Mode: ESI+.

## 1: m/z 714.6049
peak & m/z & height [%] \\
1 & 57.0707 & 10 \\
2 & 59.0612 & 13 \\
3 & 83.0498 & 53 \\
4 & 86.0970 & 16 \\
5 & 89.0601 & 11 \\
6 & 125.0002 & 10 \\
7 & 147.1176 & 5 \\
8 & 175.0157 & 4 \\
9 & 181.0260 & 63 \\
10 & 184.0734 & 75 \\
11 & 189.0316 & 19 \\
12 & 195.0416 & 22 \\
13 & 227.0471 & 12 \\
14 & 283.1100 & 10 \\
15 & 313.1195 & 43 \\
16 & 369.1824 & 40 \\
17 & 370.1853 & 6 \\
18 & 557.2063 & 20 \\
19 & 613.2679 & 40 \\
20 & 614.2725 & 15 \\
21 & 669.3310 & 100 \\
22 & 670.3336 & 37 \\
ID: Small ions: 147.1176 C11H15+, 89.0601 C4H9O2+, 86.0970 C5H12N+, 83.0498 C5H7O+, 59.0612 C2H7N2+, 57.0707 C4H9+. RT 144 s.

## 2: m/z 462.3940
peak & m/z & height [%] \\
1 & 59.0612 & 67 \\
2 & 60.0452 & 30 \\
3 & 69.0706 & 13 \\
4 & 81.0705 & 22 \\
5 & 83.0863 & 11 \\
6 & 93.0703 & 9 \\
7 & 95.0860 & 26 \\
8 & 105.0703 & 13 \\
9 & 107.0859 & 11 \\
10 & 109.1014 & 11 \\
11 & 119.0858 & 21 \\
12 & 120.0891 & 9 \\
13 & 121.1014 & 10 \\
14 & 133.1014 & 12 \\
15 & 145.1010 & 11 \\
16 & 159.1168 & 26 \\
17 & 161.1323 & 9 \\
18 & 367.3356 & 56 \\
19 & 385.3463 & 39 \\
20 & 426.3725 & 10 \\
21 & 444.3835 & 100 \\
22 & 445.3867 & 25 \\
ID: Tentative composition C29H52NO3+. Class: Steroids and steroid derivatives. RT 145 s.
Fragment ions: 60.0452 = C2H6NO+ | 69.0706 = C5H9+ | 81.0705 = C6H9+ | 83.0863 = C6H11+ | 93.0703 = C7H9+ | 95.0860 = C7H11+ | 105.0703 = C8H9+ | 107.0859 = C8H11+ | 109.1014 = C8H13+ | 119.0858 = C9H11+ | 121.1014 = C9H13+ | 133.1014 = C10H13+ | 145.1010 = C11H13+ | 159.1168 = C12H15+ | 161.1323 = C12H17+ | 367.3356 = C27H43+ (C2H9NO3 lost) | 385.3463 = C27H45O+ (C2H7NO2 lost) | 426.3725 = C29H48NO+ (2 H2O lost) | 444.3835 = C29H50NO2+ (H2O lost)

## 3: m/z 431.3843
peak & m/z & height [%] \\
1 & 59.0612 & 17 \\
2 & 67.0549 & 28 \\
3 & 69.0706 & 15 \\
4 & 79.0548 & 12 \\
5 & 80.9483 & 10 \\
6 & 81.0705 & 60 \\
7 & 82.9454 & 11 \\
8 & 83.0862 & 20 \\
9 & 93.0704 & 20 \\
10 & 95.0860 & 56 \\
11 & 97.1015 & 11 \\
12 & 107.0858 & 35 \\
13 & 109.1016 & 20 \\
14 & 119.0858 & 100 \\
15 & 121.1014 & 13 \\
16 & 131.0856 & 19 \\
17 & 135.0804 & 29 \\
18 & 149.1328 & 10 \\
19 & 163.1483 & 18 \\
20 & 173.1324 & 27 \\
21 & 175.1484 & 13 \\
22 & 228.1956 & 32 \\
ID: Small ions: 173.1324 C13H17+, 163.1483 C12H19+, 149.1328 C11H17+, 131.0856 C10H11+, 121.1014 C9H13+, 119.0858 C9H11+, 109.1016 C8H13+, 107.0858 C8H11+, 97.1015 C7H13+, 95.0860 C7H11+, 93.0704 C7H9+, 83.0862 C6H11+, 81.0705 C6H9+, 79.0548 C6H7+, 69.0706 C5H9+, 67.0549 C5H7+, 59.0612 C2H7N2+. Ranked ion formulas (unconfirmed): C24H51N2O4+ (score 0.49, explains 97%). RT 145 s.

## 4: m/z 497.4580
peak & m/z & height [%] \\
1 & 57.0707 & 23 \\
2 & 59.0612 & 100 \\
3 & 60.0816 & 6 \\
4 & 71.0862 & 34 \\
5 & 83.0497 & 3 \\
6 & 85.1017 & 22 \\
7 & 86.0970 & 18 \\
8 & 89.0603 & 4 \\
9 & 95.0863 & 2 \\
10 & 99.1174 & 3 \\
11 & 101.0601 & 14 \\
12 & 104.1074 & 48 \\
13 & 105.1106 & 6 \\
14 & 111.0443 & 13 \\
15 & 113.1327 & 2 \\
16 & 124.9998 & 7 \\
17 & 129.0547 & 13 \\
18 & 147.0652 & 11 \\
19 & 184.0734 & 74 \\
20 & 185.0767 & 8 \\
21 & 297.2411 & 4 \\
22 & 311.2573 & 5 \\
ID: Small ions: 104.1074 C5H14NO+, 86.0970 C5H12N+, 85.1017 C6H13+, 71.0862 C5H11+, 60.0816 C3H10N+, 59.0612 C2H7N2+, 57.0707 C4H9+. Possible markers: 104.1074 (choline). RT 145 s.

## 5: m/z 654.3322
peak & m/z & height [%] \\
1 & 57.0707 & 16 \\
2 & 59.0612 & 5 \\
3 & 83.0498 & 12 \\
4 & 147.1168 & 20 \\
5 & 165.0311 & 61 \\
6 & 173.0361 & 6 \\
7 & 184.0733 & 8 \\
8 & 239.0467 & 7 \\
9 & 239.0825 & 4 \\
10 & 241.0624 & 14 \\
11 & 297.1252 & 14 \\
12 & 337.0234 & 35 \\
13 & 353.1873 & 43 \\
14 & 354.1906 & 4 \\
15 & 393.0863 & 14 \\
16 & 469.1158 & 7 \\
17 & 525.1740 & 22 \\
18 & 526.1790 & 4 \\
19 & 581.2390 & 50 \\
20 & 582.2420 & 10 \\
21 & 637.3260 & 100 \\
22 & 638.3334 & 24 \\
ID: Tentative composition C33H54NO8P2+. RT 146 s.
Fragment ions: 57.0707 = C4H9+ | 83.0498 = C5H7O+ | 147.1168 = C11H15+ | 165.0311 = C5H10O4P+ | 173.0361 = C7H10O3P+ | 241.0624 = C11H14O4P+ | 297.1252 = C15H22O4P+ | 353.1873 = C19H30O4P+ | 393.0863 = C15H23O8P2+ | 469.1158 = C21H27O8P2+
Candidates for C33H50O8P2 [M+NH4]+, with the chance of each: CC(C)(C)c1ccc(OP2(=O)OCC3(CO2)COP(=O)(Oc2ccc(C(C)(C)C)cc2C(C)(C)C)OC3)c(C(C)(C)C)c1 0.48 | none of these 0.52

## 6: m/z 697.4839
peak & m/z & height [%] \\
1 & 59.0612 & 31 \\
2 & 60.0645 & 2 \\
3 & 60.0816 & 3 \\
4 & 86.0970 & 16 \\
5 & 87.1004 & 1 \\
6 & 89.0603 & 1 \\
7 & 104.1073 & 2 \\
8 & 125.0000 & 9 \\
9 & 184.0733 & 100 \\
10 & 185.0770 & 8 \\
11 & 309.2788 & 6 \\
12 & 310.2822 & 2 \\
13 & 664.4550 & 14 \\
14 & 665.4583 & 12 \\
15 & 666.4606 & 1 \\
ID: Mass differences fit CH4O to 665.4583. Small ions: 86.0970 C5H12N+, 59.0612 C2H7N2+. RT 146 s.

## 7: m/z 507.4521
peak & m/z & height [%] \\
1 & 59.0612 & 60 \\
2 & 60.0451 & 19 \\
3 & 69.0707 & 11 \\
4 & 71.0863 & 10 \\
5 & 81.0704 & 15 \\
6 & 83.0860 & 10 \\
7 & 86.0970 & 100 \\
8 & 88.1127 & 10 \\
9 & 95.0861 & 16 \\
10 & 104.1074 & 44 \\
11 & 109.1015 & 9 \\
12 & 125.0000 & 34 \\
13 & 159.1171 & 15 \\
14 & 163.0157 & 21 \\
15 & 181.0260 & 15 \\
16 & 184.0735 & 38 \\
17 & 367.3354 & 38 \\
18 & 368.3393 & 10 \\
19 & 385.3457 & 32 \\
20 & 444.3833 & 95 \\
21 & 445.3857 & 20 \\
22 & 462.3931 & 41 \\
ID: Small ions: 159.1171 C12H15+, 109.1015 C8H13+, 104.1074 C5H14NO+, 95.0861 C7H11+, 88.1127 C5H14N+, 86.0970 C5H12N+, 83.0860 C6H11+, 81.0704 C6H9+, 71.0863 C5H11+, 69.0707 C5H9+, 60.0451 C2H6NO+, 59.0612 C2H7N2+. Possible markers: 104.1074 (choline). Ranked ion formulas (unconfirmed): C31H59N2O3+ (score 0.48, explains 76%). RT 147 s.

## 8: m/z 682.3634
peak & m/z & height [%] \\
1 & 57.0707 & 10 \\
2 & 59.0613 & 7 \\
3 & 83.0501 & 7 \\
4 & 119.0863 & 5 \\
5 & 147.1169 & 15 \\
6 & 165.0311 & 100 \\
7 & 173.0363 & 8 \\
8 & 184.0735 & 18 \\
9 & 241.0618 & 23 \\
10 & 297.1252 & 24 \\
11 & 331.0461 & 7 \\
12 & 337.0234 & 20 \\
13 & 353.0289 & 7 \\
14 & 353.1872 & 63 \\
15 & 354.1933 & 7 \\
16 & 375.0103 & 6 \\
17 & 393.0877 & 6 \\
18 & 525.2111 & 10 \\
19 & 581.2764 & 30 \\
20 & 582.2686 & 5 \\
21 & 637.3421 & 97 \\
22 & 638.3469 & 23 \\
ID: Mass differences fit CH3NO to 637.3421. Small ions: 147.1169 C11H15+, 119.0863 C9H11+, 83.0501 C5H7O+, 59.0613 C2H7N2+, 57.0707 C4H9+. RT 147 s.

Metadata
Organism or sample type: Homo sapiens
Preparation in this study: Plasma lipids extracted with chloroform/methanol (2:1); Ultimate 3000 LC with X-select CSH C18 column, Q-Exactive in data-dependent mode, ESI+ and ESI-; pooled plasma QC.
Extract: chloroform/methanol (2:1)
Material: plasma
Dataset: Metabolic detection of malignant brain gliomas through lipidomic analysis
Keywords: Malignant brain gliomas, Lipidomics
